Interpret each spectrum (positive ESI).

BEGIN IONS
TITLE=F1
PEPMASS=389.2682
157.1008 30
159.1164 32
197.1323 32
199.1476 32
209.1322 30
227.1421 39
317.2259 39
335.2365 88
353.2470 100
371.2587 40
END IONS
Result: [M+H-H2O]+ of C24H38O5, probably 7-Ketodeoxycholic acid, CC(CCC(=O)O)C1CCC2C3C(=O)CC4CC(O)CCC4(C)C3CC(O)C12C. Likely class: Steroids and steroid derivatives. Retention time: 299 s.
Assigned peaks: 353.2470 = C24H33O2+; 335.2365 = C24H31O+; 317.2259 = C24H29+; 227.1421 = C16H19O+; 209.1322 = C16H17+; 199.1476 = C15H19+; 197.1323 = C15H17+; 159.1164 = C12H15+; 157.1008 = C12H13+
Ranked candidates: 7-Ketodeoxycholic acid, CC(CCC(=O)O)C1CCC2C3C(=O)CC4CC(O)CCC4(C)C3CC(O)C12C as [M+H-H2O]+ 0.74; 9(11),(5beta)-Cholenic acid-3alpha-ol-12-one, CC(CCC(=O)O)C1CCC2C3CCC4CC(O)CCC4(C)C3=CC(=O)C12C as [M+H]+ 0.04; not listed 0.22

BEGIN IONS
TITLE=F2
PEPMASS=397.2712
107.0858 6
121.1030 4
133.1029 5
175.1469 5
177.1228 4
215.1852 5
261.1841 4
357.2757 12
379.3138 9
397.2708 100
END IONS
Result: Best ion formula, uncertain: C24H38NaO3+. A better scan would help confirm this. Retention time: 320 s.

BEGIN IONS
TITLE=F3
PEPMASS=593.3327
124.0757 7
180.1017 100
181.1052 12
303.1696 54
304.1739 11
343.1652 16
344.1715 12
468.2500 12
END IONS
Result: [M+H]+ of C33H44N4O6; best candidate, uncertain: Urobilinogen, CCC1=C(C)C(Cc2[nH]c(Cc3[nH]c(CC4NC(=O)C(C)=C4CC)c(C)c3CCC(=O)O)c(CCC(=O)O)c2C)NC1=O. Retention time: 322 s.
Assigned peaks: 468.2500 = C28H36O6+•; 344.1715 = C19H24N2O4+•; 343.1652 = C19H23N2O4+; 303.1696 = C17H23N2O3+; 180.1017 = C10H14NO2+; 124.0757 = C7H10NO+
Ranked candidates for C33H44N4O6 [M+H]+: Urobilinogen, CCC1=C(C)C(Cc2[nH]c(Cc3[nH]c(CC4NC(=O)C(C)=C4CC)c(C)c3CCC(=O)O)c(CCC(=O)O)c2C)NC1=O 0.65; CCC1=C(C)C(Cc2[nH]c(Cc3[nH]c(CC4NC(=O)C(CC)=C4C)c(C)c3CCC(=O)O)c(CCC(=O)O)c2C)NC1=O 0.06; not listed 0.29

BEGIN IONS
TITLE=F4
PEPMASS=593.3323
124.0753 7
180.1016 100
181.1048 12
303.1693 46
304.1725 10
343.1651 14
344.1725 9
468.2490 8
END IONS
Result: [M+H]+ of C33H44N4O6; best candidate, uncertain: Urobilinogen, CCC1=C(C)C(Cc2[nH]c(Cc3[nH]c(CC4NC(=O)C(C)=C4CC)c(C)c3CCC(=O)O)c(CCC(=O)O)c2C)NC1=O. Retention time: 323 s.
Assigned peaks: 468.2490 = C26H34N3O5+; 343.1651 = C19H23N2O4+; 303.1693 = C17H23N2O3+; 180.1016 = C10H14NO2+; 124.0753 = C7H10NO+
Ranked candidates for C33H44N4O6 [M+H]+: Urobilinogen, CCC1=C(C)C(Cc2[nH]c(Cc3[nH]c(CC4NC(=O)C(C)=C4CC)c(C)c3CCC(=O)O)c(CCC(=O)O)c2C)NC1=O 0.65; CCC1=C(C)C(Cc2[nH]c(Cc3[nH]c(CC4NC(=O)C(CC)=C4C)c(C)c3CCC(=O)O)c(CCC(=O)O)c2C)NC1=O 0.06; not listed 0.29

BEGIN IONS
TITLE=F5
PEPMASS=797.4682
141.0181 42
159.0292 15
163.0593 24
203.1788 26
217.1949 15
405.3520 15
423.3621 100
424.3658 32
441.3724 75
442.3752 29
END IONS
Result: [M+H]+ of C42H68O14; a weak lead is Soyasaponin III, CC1(C)CC(O)C2(C)CCC3(C)C(=CCC4C5(C)CCC(OC6OC(C(=O)O)C(O)C(O)C6OC6OC(CO)C(O)C(O)C6O)C(C)(CO)C5CCC43C)C2C1 or something close to it. Likely class: Prenol lipids. Retention time: 327 s.
Assigned peaks: 441.3724 = C30H49O2+; 423.3621 = C30H47O+; 405.3520 = C30H45+; 217.1949 = C16H25+; 203.1788 = C15H23+; 163.0593 = C6H11O5+; 159.0292 = C6H7O5+; 141.0181 = C6H5O4+
Ranked candidates for C42H68O14 [M+H]+: Soyasaponin III, CC1(C)CC(O)C2(C)CCC3(C)C(=CCC4C5(C)CCC(OC6OC(C(=O)O)C(O)C(O)C6OC6OC(CO)C(O)C(O)C6O)C(C)(CO)C5CCC43C)C2C1 0.69; CC1(C)CC2C3=CCC4C5(C)CCC(OC6OC(C(=O)O)C(O)C(O)C6OC6OC(CO)C(O)C(O)C6O)C(C)(CO)C5CCC4(C)C3(C)CCC2(C)CC1O 0.07; not listed 0.24

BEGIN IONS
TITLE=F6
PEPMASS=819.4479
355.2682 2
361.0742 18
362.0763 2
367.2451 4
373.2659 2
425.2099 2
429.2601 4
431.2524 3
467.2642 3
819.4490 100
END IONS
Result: [M+Na]+ of C42H68O14; a weak lead is Soyasaponin III, CC1(C)CC(O)C2(C)CCC3(C)C(=CCC4C5(C)CCC(OC6OC(C(=O)O)C(O)C(O)C6OC6OC(CO)C(O)C(O)C6O)C(C)(CO)C5CCC43C)C2C1 or something close to it. Retention time: 328 s.
Assigned peaks: 819.4490 = precursor; 467.2642 = C25H39O8+; 429.2601 = C24H38NaO5+; 425.2099 = C29H29O3+; 367.2451 = C19H36NaO5+
Ranked candidates for C42H68O14 [M+Na]+: Soyasaponin III, CC1(C)CC(O)C2(C)CCC3(C)C(=CCC4C5(C)CCC(OC6OC(C(=O)O)C(O)C(O)C6OC6OC(CO)C(O)C(O)C6O)C(C)(CO)C5CCC43C)C2C1 0.42; CC1(C)CCC2(C(=O)O)CCC3(C)C(CCC4C5(C)CCCC(C)(OC6OC(C(=O)O)C(O)C(O)C6OC6OC(CO)C(O)C(O)C6O)C5CCC43C)C2(C)C1 0.08; CC1(C)CC2C3=CCC4C5(C)CCC(OC6OC(C(=O)O)C(O)C(O)C6OC6OC(CO)C(O)C(O)C6O)C(C)(CO)C5CCC4(C)C3(C)CCC2(C)CC1O 0.06; not listed 0.44

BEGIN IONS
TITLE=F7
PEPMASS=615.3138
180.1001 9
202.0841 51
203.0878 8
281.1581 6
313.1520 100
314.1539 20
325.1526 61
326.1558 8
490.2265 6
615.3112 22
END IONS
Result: [M+Na]+ of C33H44N4O6, probably Urobilinogen, CCC1=C(C)C(Cc2[nH]c(Cc3[nH]c(CC4NC(=O)C(C)=C4CC)c(C)c3CCC(=O)O)c(CCC(=O)O)c2C)NC1=O. Retention time: 328 s.
Assigned peaks: 615.3112 = precursor; 313.1520 = C16H22N2NaO3+; 281.1581 = C11H22N4NaO3+; 202.0841 = C10H13NNaO2+
Ranked candidates for C33H44N4O6 [M+Na]+: Urobilinogen, CCC1=C(C)C(Cc2[nH]c(Cc3[nH]c(CC4NC(=O)C(C)=C4CC)c(C)c3CCC(=O)O)c(CCC(=O)O)c2C)NC1=O 0.71; CCC1=C(C)C(Cc2[nH]c(Cc3[nH]c(CC4NC(=O)C(CC)=C4C)c(C)c3CCC(=O)O)c(CCC(=O)O)c2C)NC1=O 0.08; not listed 0.21

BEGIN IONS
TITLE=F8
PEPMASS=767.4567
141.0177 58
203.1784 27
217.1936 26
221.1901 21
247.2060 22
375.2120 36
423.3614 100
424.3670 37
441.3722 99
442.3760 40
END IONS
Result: Likely Soyasaponin IV, CC1(C)CC(O)C2(C)CCC3(C)C(=CCC4C5(C)CCC(OC6OC(C(=O)O)C(O)C(O)C6OC6OCC(O)C(O)C6O)C(C)(CO)C5CCC43C)C2C1 or a close isomer (C41H66O13, [M+H]+). Retention time: 331 s.
Assigned peaks: 441.3722 = C30H49O2+; 423.3614 = C30H47O+; 221.1901 = C15H25O+; 217.1936 = C16H25+; 203.1784 = C15H23+; 141.0177 = C6H5O4+
Ranked candidates for C41H66O13 [M+H]+: Soyasaponin IV, CC1(C)CC(O)C2(C)CCC3(C)C(=CCC4C5(C)CCC(OC6OC(C(=O)O)C(O)C(O)C6OC6OCC(O)C(O)C6O)C(C)(CO)C5CCC43C)C2C1 0.31; CC1(C)CC(O)C2(C)CCC3(C)C(=CCC4C5(C)CCC(OC6OC(C(=O)O)C(O)C(O)C6OC6OC(CO)C(O)C6O)C(C)(CO)C5CCC43C)C2C1 0.05; not listed 0.64

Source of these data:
Organism: Acinonyx jubatus
Instrument: maXis
This injection: material: feces; method: C18 positive ESI maXis; health: healthy; treatment: original diet (Special Beef)
Data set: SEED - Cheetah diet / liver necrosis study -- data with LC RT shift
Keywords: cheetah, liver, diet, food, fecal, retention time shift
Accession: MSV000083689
